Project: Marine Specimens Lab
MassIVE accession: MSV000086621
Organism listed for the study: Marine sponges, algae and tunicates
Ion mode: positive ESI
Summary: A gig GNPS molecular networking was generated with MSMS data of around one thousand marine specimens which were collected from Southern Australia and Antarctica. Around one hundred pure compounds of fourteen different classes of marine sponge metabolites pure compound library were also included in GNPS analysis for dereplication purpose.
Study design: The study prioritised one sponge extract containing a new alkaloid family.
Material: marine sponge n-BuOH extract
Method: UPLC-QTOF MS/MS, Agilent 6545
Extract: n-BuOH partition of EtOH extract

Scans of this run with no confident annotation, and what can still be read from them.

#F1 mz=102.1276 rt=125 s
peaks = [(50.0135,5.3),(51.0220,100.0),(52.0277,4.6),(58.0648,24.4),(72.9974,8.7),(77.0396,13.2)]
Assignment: Likely formula C6H15N ([M+H]+, ion C6H16N+).

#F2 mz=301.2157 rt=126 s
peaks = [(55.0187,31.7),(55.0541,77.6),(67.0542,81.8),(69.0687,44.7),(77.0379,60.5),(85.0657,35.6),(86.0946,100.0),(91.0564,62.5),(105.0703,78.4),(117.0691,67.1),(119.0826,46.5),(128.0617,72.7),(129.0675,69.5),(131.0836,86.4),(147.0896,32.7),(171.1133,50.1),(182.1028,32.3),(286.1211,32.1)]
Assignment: By mass alone: 105.0703 C8H9+, 85.0657 C5H9O+, 69.0687 C5H9+, 67.0542 C5H7+, 55.0541 C4H7+, 55.0187 C3H3O+.

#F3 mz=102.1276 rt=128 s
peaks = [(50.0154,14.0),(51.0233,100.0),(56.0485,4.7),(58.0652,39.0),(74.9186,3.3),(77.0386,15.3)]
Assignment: Likely formula C6H15N ([M+H]+, ion C6H16N+).
